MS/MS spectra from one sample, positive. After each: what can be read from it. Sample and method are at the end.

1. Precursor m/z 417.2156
70.066|8 = C4H8N+
120.078|17
122.090|9
127.089|44
128.085|11
143.118|7 = C7H15N2O+
149.026|6
155.082|100 = C7H11N2O2+
156.078|7
168.064|6
183.155|5
217.129|31 = C8H17N4O3+
244.162|7
245.118|10 = C15H17O3+
252.139|7 = C17H18NO+
253.149|6 = C8H21N4O5+
256.133|7 = C16H18NO2+
274.159|23 = C20H20N+
302.145|17
345.193|6 = C18H25N4O3+
365.121|6
391.235|7
ID: Tentative composition C21H29N4O5+. Observed at 2.4 min.
Structure candidates for C21H28N4O5 [M+H]+, most likely first: 11% NC(Cc1ccccc1)C(=O)N1CCCC1C(=O)NCC(=O)N1CCCC1C(=O)O | 9% NCC(=O)N1CCCC1C(=O)NC(Cc1ccccc1)C(=O)N1CCCC1C(=O)O (in silico) | 80% something else

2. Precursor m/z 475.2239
70.064|9 = C4H8N+
164.881|3
169.081|3
171.078|9 = C7H11N2O3+
172.070|3
183.156|9
185.092|3
201.104|4
211.142|4
219.080|11
220.086|3
221.065|5
229.156|100 = C11H21N2O3+
230.152|10
243.132|3
244.166|4
250.946|3
258.157|3
305.154|4
344.128|4
351.081|4
370.181|3
ID: C20H35N4O7S+; most likely C20H34N4O7S as [M+H]+. No structure assigned. This scan alone may not settle the call. Observed at 2.4 min.

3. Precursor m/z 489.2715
70.068|12
98.064|9
116.073|20
136.075|23 = C8H10NO+
183.150|60 = C10H19N2O+
201.120|11
211.144|94 = C11H19N2O2+
217.130|8 = C8H17N4O3+
229.156|11 = C11H21N2O3+
233.128|100 = C13H17N2O2+
234.132|20
243.128|8 = C6H19N4O6+
245.129|15 = C14H17N2O2+
246.123|7 = C13H16N3O2+
261.122|50
262.129|16 = C11H20NO6+
263.139|37 = C14H19N2O3+
279.132|54
280.134|13
305.143|6 = C11H21N4O6+
374.210|10
376.191|7 = C24H26NO3+
ID: C25H37N4O6+; most likely C25H36N4O6 as [M+H]+. No structure assigned. This scan alone may not settle the call. Observed at 2.4 min.
Structure candidates for C25H36N4O6 [M+H]+, most likely first: 24% CC(C)CC(N)C(=O)N1CCCC1C(=O)NC(Cc1ccc(O)cc1)C(=O)N1CCCC1C(=O)O | 4% CCC(C)C(N)C(=O)N1CCCC1C(=O)NC(Cc1ccc(O)cc1)C(=O)N1CCCC1C(=O)O (in silico) | 72% something else

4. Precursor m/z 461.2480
98.064|10
112.077|9 = C6H10NO+
157.095|8
169.131|19
188.096|10
195.117|15
197.131|20 = C15H17+
217.093|14 = C7H13N4O4+
227.095|10
229.159|33 = C16H21O+
240.001|8
263.144|57
264.138|13
283.175|9
319.049|9
328.061|10
347.210|11
353.126|10
360.191|100
361.199|13
415.272|8
457.674|9
ID: Tentative composition C20H37N4O6S+. This scan alone may not settle the call. Observed at 2.4 min.
Structure candidates for C20H36N4O6S [M+H]+, most likely first: 7% CCC(C)C(NC(=O)C1CCCN1C(=O)C(CCSC)NC(=O)C(N)C(C)O)C(=O)O (in silico) | 3% CSCCC(NC(=O)C(N)C(C)O)C(=O)N1CCCC1C(=O)NC(CC(C)C)C(=O)O (in silico) | 90% something else

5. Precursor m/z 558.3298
116.067|2
126.056|5 = C6H8NO2+
127.091|1
166.086|3
167.118|1
171.147|6
185.092|1
195.114|2
196.112|2
199.148|5 = C15H19+
212.141|2
230.157|2
245.126|1
247.138|2
263.140|86 = C14H19N2O3+
264.142|20
272.126|2
329.136|2
360.192|100
361.196|17
362.206|2
519.410|2
ID: Likely CC(C)C(N)C(=O)NC(C(=O)N1CCCC1C(=O)N1CCCC1C(=O)NC(Cc1ccccc1)C(=O)O)C(C)C or a close isomer (C29H43N5O6, [M+H]+). Observed at 2.7 min.
Structure candidates for C29H43N5O6 [M+H]+, most likely first: 77% CC(C)C(N)C(=O)NC(C(=O)N1CCCC1C(=O)N1CCCC1C(=O)NC(Cc1ccccc1)C(=O)O)C(C)C | 23% something else

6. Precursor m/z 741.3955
120.081|7 = C8H10N+
155.082|33 = C7H11N2O2+
183.149|16 = C10H19N2O+
217.135|25 = C13H17N2O+
230.115|100
231.113|8 = C13H15N2O2+
245.128|11
252.134|16 = C12H18N3O3+
284.138|17
337.222|43
338.225|9
365.222|24
399.201|9
440.250|14
484.295|39
485.294|7
497.262|8
512.288|55
513.283|14
594.331|15
595.338|7
741.394|39 = C36H53N8O9+ (precursor)
ID: [M+H]+ of C36H52N8O9; a weak lead is CCC(C)C(NC(=O)C1CCCN1C(=O)CNC(=O)C1CCCN1C(=O)C(N)Cc1ccccc1)C(=O)N1CCCC1C(=O)NC(CC(N)=O)C(=O)O or something close to it. Observed at 2.7 min.
Structure candidates for C36H52N8O9 [M+H]+, most likely first: 53% CCC(C)C(NC(=O)C1CCCN1C(=O)CNC(=O)C1CCCN1C(=O)C(N)Cc1ccccc1)C(=O)N1CCCC1C(=O)NC(CC(N)=O)C(=O)O | 3% CC(C)CC(NC(=O)C1CCCN1C(=O)CNC(=O)C1CCCN1C(=O)C(N)Cc1ccccc1)C(=O)N1CCCC1C(=O)NC(CC(N)=O)C(=O)O (in silico) | 44% something else

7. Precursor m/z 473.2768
70.067|11
105.857|5
120.082|6 = C8H10N+
176.056|5 = C6H10NO5+
196.064|5
209.128|5 = C11H17N2O2+
214.098|6 = C12H12N3O+
217.132|65
218.125|6
229.154|100 = C11H21N2O3+
230.158|24
244.097|6 = C14H14NO3+
245.135|16 = C19H17+
261.197|6 = C16H25N2O+
287.014|4
342.003|5
350.209|5
355.081|4
363.126|5
376.214|10 = C21H30NO5+
392.131|5
419.191|5
ID: C25H37N4O5+; most likely C25H36N4O5 as [M+H]+. No structure assigned. This scan alone may not settle the call. Observed at 2.8 min.
Structure candidates for C25H36N4O5 [M+H]+, most likely first: 17% CCC(C)C(NC(=O)C1CCCN1C(=O)C(Cc1ccccc1)NC(=O)C1CCCN1)C(=O)O (in silico) | 3% CC(C)CC(NC(=O)C1CCCN1C(=O)C(Cc1ccccc1)NC(=O)C1CCCN1)C(=O)O (in silico) | 80% something else

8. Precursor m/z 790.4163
155.081|16 = C7H11N2O2+
217.137|9
229.154|74 = C11H21N2O3+
231.167|9
233.125|14 = C8H17N4O4+
245.129|14 = C14H17N2O2+
261.125|20
286.174|25
287.179|9
287.263|7
302.150|7 = C16H20N3O3+
383.230|100
384.228|29
385.239|9
399.193|9
408.198|19
409.184|7
530.302|16
531.303|7
562.264|10
627.348|9
790.413|31 = C41H56N7O9+ (precursor)
ID: [M+H]+ of C41H55N7O9; a weak lead is CCC(C)C(NC(=O)C1CCCN1C(=O)CNC(=O)C1CCCN1C(=O)C(Cc1ccccc1)NC(=O)C1CCCN1C(=O)C(N)Cc1ccc(O)cc1)C(=O)O or something close to it. Observed at 3.0 min.
Structure candidates for C41H55N7O9 [M+H]+, most likely first: 67% CCC(C)C(NC(=O)C1CCCN1C(=O)CNC(=O)C1CCCN1C(=O)C(Cc1ccccc1)NC(=O)C1CCCN1C(=O)C(N)Cc1ccc(O)cc1)C(=O)O | 33% something else

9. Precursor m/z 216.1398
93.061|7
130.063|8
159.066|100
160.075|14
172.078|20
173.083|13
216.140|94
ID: Tentatively Pseudane V, CCCCCc1cc(=O)c2ccccc2[nH]1 (C14H17NO, [M+H]+). Observed at 3.2 min.

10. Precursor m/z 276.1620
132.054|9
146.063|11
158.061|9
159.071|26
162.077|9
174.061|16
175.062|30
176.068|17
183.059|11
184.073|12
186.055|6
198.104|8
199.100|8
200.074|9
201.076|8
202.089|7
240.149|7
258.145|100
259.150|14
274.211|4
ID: Likely calcium adduct ion: CaC15H26NO+. Observed at 3.4 min.

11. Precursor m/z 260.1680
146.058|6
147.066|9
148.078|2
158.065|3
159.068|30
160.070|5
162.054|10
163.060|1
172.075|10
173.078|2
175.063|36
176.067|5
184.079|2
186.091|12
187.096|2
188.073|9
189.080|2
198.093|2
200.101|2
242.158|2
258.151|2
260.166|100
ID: Likely calcium adduct ion: CaC15H26N+. Observed at 3.6 min.

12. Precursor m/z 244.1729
120.044|1
130.070|2
144.052|1
145.056|1
146.058|1
158.059|1
159.069|53
160.072|9
161.074|1
172.076|20 = C11H10NO+ from *CCc1cc(=O)c2ccccc2[nH]1
173.082|4
174.087|1
175.060|1
177.038|2
184.076|6
185.081|3
186.082|1
242.154|3
244.171|100 = C16H22NO+ (precursor)
ID: Likely HHQ, CCCCCCCc1cc(=O)c2ccccc2[nH]1 (C16H21NO, [M+H]+). This scan alone may not settle the call. Observed at 3.9 min.
Structure candidates for C16H21NO [M+H]+, most likely first: 87% HHQ, CCCCCCCc1cc(=O)c2ccccc2[nH]1 | 13% something else

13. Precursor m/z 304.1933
130.063|3
145.053|4
158.062|5 = C10H8NO+
159.069|19
160.069|4
174.053|3
175.062|3
176.071|6 = C10H10NO2+
177.072|3
183.067|7
184.077|17
186.054|4
188.075|3
198.093|14
199.097|3
212.104|5
240.137|3
254.157|3
268.169|4 = C18H22NO+
286.181|100 = C18H24NO2+
287.183|24
304.191|14
ID: Tentative composition C18H26NO3+. Observed at 3.9 min.

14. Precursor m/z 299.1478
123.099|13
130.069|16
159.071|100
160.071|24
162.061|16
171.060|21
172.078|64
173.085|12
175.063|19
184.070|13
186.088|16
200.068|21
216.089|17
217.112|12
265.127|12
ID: Tentative composition C18H20NO3+. The selected precursor is its M+1 isotope peak. Observed at 4.1 min.

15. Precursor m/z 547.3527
146.068|5
162.053|4
172.078|7
211.142|4
219.985|3
258.213|7
260.164|16 = C16H22NO2+
261.164|7 = C20H21+
262.176|4
272.205|4
273.199|11
274.199|9 = C14H28NO4+
285.194|4
286.178|97 = C18H24NO2+
287.184|32
288.197|100 = C18H26NO2+
289.200|13
290.208|4
291.197|5 = C18H27O3+
292.122|4
352.204|3
379.165|4
ID: C34H47N2O4+; most likely C17H23NO2 as [2M+H]+. No structure assigned. Another ion of the same compound would help confirm this. Observed at 4.2 min.

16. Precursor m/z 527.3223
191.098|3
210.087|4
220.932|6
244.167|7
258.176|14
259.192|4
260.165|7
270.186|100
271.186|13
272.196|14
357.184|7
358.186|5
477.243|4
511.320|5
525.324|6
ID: Tentative composition C26H48NaO9+. This scan alone may not settle the call. Some main peaks are unassigned, so the spectrum may be mixed. Observed at 4.2 min.

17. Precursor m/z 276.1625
146.058|13
147.068|9
159.067|29
160.071|14
162.055|9 = C9H8NO2+
172.076|12 = C11H10NO+
173.088|3
174.060|7
175.064|100
176.069|19
186.089|7 = C12H12NO+
188.070|15 = C11H10NO2+
189.077|9
200.098|4
202.087|19 = C12H12NO2+
203.089|7
216.089|3
216.989|3
230.117|5 = C14H16NO2+
273.207|15
274.184|96
276.159|35 = C16H22NO3+ (precursor)
ID: C16H22NO3+; most likely C16H21NO3 as [M+H]+. No structure assigned. Class: Quinolines and derivatives. Observed at 4.2 min.
Structure candidates, most likely first: 14% 2-heptyl-1,3-dihydroxyquinolin-4-one, CCCCCCCc1c(O)c(=O)c2ccccc2n1O as [M+H]+ | 11% 1-hydroxy-2-(7-hydroxyheptyl)quinolin-1-ium-4-ol, OCCCCCCCc1cc(O)c2ccccc2[n+]1O as [M+H]+ | 11% 3-hydroxy-2-(7-hydroxyheptyl)-1H-quinolin-4-one, OCCCCCCCc1nc2ccccc2c(O)c1O as [M+H]+ (in silico) | 64% something else

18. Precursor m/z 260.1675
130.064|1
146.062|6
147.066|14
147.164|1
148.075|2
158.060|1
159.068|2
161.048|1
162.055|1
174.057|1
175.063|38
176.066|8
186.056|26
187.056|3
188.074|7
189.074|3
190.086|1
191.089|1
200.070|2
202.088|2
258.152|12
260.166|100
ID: Tentatively 2-heptyl-3-hydroxy-4(1H)-Quinolone, CCCCCCCc1nc2ccccc2c(O)c1O (C16H21NO2, [M+H]+). Observed at 4.3 min.

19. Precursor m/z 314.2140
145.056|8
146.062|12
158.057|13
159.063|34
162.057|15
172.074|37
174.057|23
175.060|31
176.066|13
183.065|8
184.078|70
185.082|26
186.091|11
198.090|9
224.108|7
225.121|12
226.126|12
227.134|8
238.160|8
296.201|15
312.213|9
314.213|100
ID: Tentative composition C20H28NO2+. Some main peaks are unassigned, so the spectrum may be mixed. Observed at 4.4 min.

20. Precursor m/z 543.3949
130.164|8
265.106|5
268.155|8
270.184|40 = C18H24NO+
271.194|22
272.201|100 = C18H26NO+
273.204|6
286.172|7
287.987|5
288.198|7 = C18H26NO2+
395.280|5
ID: Tentative composition C36H51N2O2+. Observed at 4.5 min.

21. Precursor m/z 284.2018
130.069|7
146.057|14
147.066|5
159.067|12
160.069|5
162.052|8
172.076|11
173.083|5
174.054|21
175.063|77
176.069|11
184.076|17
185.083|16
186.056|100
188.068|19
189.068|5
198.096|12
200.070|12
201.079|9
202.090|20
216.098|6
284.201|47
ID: Likely calcium adduct ion: CaC13H30N3O+. Observed at 4.6 min.

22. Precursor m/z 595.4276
172.072|5
173.075|2
179.020|2
286.237|2
296.202|11 = C20H26NO+
297.200|4
298.218|100 = C20H28NO+
299.221|22
300.226|7
302.221|2
305.032|1
310.174|2
314.206|3
325.284|2
327.034|2
ID: Tentative composition C40H55N2O2+. Observed at 4.7 min.

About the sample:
Organism: Pseudomonas aeruginosa
Acquired on: microTOF LC
Extract: ethyl acetate/methanol
Genotype: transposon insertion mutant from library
Strain: PA14
Study: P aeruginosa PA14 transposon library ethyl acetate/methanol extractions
Keywords: proteomics
Accession: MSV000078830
